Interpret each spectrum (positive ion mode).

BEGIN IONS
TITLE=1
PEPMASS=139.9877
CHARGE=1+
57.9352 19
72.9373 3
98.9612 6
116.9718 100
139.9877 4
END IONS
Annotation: Reads as inorganic or metal-containing ion. Estimated probability 0.80. RT = 577 s

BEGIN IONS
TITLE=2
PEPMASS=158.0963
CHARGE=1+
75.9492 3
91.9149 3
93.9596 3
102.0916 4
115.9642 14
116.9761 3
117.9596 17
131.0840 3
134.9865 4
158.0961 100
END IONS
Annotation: Reads as inorganic or metal-containing ion. Estimated probability 0.80. RT = 591 s

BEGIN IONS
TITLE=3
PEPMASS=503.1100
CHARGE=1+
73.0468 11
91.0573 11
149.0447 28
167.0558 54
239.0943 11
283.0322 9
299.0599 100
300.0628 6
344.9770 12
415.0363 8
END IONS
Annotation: Reads as siloxane background ion. Estimated probability 0.95. RT = 577 s

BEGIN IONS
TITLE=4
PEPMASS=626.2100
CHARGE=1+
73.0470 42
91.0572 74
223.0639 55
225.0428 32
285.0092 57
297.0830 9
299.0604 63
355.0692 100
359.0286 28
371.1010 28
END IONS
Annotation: Reads as siloxane background ion. Estimated probability 0.95. RT = 587 s

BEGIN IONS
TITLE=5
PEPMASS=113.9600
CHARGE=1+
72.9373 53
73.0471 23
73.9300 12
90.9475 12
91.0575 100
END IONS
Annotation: Reads as inorganic or metal-containing ion. A better scan would help confirm this. Estimated probability 0.78. RT = 593 s

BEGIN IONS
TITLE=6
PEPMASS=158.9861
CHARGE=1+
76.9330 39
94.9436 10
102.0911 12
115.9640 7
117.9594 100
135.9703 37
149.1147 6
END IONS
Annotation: Reads as inorganic or metal-containing ion. Estimated probability 0.80. RT = 581 s

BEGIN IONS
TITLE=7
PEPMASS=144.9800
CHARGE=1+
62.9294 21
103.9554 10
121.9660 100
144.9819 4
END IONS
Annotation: Reads as inorganic or metal-containing ion. A better scan would help confirm this. Estimated probability 0.78. RT = 577 s

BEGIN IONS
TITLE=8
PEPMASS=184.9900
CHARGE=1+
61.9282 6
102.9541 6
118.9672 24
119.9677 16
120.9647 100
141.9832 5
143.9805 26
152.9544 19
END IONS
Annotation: Reads as inorganic or metal-containing ion. Estimated probability 0.80. RT = 584 s

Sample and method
Mass spectrometer: Q Exactive
Study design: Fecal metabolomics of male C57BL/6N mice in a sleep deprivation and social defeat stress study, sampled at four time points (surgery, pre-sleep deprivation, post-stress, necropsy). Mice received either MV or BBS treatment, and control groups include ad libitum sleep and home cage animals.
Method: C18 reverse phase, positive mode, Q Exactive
Run type: blank
Data set: ONR Primary - Stool
